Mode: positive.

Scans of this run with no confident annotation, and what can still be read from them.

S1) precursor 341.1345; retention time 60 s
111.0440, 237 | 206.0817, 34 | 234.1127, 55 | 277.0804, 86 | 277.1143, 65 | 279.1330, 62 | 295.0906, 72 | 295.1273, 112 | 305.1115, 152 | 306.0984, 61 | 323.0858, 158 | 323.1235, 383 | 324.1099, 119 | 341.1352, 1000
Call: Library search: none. No confident formula. Small ions: 111.0440 C6H7O2+.

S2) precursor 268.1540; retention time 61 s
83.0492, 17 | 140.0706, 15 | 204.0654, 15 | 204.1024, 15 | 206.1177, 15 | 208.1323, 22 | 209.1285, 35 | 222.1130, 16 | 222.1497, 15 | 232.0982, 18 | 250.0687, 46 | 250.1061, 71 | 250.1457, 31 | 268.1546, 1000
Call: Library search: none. No confident formula. Small ions: 140.0706 C7H10NO2+, 83.0492 C5H7O+.

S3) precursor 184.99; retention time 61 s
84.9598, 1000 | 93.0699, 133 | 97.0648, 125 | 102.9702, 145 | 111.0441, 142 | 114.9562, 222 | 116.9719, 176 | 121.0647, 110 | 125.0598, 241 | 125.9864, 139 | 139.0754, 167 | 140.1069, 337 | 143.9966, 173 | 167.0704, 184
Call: Reads as inorganic or metal-containing ion. This scan alone may not settle the call.

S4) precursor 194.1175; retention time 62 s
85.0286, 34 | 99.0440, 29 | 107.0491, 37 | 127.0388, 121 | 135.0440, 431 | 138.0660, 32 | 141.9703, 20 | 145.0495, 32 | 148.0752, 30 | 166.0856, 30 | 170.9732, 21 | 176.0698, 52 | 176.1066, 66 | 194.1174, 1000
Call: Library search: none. No confident formula. Small ions: 138.0660 C6H8N3O+, 107.0491 C7H7O+, 99.0440 C5H7O2+, 85.0286 C4H5O2+.

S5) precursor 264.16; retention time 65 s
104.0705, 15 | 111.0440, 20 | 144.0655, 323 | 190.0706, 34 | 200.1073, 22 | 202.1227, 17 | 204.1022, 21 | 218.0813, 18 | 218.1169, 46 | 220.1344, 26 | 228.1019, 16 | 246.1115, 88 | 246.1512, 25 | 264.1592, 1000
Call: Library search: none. No confident formula. Small ions: 144.0655 C6H10NO3+, 111.0440 C6H7O2+.

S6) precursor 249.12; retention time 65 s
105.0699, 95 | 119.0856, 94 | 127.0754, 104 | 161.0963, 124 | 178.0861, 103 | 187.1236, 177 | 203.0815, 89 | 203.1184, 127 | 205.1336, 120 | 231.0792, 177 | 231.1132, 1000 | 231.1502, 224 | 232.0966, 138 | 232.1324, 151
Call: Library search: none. No confident formula. Small ions: 127.0754 C7H11O2+, 119.0856 C9H11+, 105.0699 C8H9+.

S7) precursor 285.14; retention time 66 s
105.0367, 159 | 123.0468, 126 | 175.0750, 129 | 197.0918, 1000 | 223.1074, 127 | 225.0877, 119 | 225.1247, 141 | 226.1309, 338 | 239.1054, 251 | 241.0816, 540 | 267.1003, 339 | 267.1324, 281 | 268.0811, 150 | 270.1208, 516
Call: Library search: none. No confident formula.

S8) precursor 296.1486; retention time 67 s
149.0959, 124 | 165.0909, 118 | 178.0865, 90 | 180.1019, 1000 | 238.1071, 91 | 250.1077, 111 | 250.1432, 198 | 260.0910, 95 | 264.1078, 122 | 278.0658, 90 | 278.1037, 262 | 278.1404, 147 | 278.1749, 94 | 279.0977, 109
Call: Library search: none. No confident formula. Small ions: 149.0959 C10H13O+.

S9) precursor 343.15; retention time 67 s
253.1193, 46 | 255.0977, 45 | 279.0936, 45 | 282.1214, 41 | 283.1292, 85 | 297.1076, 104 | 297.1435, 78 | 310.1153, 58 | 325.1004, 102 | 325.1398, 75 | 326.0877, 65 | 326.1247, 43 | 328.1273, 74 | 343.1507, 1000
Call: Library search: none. No confident formula.

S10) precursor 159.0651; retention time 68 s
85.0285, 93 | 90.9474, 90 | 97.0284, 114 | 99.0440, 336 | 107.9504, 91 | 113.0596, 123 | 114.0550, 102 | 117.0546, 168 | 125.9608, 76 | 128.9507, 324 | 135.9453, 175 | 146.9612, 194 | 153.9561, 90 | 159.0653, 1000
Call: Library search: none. No confident formula. Small ions: 117.0546 C5H9O3+, 114.0550 C5H8NO2+, 113.0596 C6H9O2+, 99.0440 C5H7O2+, 97.0284 C5H5O2+, 85.0285 C4H5O2+.

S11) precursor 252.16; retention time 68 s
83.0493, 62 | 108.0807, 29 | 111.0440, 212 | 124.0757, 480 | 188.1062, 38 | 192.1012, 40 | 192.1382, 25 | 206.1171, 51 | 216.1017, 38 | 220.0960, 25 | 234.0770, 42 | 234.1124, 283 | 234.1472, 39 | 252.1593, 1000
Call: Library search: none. No confident formula. Small ions: 124.0757 C7H10NO+, 111.0440 C6H7O2+, 108.0807 C7H10N+, 83.0493 C5H7O+.

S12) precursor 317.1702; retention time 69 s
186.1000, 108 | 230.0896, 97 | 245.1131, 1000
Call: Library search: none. No confident formula.

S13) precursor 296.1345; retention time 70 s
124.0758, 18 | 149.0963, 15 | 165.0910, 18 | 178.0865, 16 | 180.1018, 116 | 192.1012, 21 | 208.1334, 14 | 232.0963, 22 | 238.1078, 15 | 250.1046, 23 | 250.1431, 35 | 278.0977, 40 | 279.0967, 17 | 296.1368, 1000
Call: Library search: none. No confident formula.

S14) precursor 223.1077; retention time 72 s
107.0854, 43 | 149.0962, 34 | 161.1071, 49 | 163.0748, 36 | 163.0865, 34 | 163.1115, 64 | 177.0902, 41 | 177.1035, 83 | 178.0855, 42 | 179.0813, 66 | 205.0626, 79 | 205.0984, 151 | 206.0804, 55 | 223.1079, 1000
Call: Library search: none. No confident formula. Small ions: 161.1071 C10H13N2+, 149.0962 C10H13O+, 107.0854 C8H11+.

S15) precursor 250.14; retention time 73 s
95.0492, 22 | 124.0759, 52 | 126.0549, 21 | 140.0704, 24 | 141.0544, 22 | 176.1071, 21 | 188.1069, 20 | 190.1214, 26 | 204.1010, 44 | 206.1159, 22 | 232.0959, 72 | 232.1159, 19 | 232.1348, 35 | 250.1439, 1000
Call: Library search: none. No confident formula. Small ions: 141.0544 C7H9O3+, 140.0704 C7H10NO2+, 126.0549 C6H8NO2+, 124.0759 C7H10NO+, 95.0492 C6H7O+.

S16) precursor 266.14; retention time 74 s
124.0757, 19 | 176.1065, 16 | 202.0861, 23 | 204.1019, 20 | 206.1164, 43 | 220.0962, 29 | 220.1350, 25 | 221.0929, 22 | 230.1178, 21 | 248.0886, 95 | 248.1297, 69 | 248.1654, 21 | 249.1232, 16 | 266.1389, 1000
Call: Reads as calcium adduct ion (CaC11H25NO2Na+).

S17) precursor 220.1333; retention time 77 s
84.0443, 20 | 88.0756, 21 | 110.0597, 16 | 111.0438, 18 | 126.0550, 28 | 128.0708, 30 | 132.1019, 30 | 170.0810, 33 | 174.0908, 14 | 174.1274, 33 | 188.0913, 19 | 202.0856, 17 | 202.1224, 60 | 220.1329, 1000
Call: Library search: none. No confident formula. Small ions: 174.1274 C12H16N+, 128.0708 C6H10NO2+, 126.0550 C6H8NO2+, 111.0438 C6H7O2+, 110.0597 C6H8NO+, 88.0756 C4H10NO+, 84.0443 C4H6NO+. Possible markers: 84.0443 (glutamate or glutamine fragment).

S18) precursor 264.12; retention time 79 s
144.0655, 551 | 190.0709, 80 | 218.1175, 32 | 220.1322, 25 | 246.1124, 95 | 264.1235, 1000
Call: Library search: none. No confident formula. Small ions: 144.0655 C6H10NO3+.

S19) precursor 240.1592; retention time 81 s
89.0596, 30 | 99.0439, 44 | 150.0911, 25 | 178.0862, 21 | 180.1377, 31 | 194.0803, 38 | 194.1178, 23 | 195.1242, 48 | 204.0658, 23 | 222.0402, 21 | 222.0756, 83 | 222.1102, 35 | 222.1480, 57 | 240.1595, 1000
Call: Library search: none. No confident formula. Small ions: 150.0911 C9H12NO+, 99.0439 C5H7O2+, 89.0596 C4H9O2+. Possible markers: 89.0596 (polyethylene glycol unit).

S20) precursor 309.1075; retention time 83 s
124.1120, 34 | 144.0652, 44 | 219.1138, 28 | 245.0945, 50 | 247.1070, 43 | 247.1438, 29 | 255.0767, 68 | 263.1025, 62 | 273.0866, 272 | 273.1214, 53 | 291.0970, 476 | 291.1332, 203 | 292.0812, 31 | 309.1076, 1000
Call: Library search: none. No confident formula. Small ions: 144.0652 C6H10NO3+, 124.1120 C8H14N+.

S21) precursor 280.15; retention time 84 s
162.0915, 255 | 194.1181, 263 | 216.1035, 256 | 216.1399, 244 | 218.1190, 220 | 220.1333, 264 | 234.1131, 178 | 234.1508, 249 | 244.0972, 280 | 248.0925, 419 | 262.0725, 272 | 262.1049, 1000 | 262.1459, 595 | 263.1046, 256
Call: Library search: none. No confident formula.

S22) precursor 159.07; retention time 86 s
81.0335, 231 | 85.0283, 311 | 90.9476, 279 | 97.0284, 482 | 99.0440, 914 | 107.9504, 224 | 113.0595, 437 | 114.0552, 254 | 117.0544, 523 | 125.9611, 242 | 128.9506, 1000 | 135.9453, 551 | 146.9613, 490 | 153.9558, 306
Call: Reads as inorganic or metal-containing ion. This scan alone may not settle the call.

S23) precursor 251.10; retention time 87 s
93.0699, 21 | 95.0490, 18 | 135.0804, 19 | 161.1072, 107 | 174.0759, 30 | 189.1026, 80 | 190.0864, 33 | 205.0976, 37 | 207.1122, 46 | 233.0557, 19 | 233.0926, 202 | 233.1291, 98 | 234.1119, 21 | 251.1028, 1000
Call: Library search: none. No confident formula. Small ions: 174.0759 C7H12NO4+, 95.0490 C6H7O+, 93.0699 C7H9+.

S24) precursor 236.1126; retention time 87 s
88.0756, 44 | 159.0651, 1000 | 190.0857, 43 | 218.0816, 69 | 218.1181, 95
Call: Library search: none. No confident formula. Small ions: 159.0651 C7H11O4+.

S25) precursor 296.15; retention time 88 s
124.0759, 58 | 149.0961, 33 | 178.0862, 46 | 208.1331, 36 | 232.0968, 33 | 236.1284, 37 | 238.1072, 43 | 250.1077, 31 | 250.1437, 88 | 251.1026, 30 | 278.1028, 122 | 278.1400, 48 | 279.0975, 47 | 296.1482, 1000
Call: Reads as calcium adduct ion (CaC12H27NO3Na+).

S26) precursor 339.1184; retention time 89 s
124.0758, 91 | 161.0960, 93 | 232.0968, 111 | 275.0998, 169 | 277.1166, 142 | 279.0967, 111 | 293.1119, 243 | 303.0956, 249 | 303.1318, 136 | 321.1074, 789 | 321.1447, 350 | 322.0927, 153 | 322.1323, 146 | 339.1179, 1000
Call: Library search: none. No confident formula. Small ions: 124.0758 C7H10NO+.

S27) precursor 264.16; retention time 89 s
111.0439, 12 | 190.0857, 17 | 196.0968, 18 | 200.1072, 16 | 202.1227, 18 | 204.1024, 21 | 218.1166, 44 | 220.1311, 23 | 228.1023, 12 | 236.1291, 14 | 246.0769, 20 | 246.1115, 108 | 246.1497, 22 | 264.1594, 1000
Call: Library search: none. No confident formula. Small ions: 111.0439 C6H7O2+.

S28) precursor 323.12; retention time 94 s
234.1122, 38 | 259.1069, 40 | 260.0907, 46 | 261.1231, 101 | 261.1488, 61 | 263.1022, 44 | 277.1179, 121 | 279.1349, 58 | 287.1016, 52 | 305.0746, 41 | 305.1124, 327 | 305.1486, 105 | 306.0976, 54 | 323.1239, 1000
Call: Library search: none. No confident formula.

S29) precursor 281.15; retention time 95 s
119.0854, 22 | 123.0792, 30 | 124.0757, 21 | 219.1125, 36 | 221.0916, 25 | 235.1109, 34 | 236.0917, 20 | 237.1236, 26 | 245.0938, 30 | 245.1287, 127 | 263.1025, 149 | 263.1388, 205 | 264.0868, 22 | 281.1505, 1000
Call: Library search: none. No confident formula. Small ions: 124.0757 C7H10NO+, 119.0854 C9H11+.
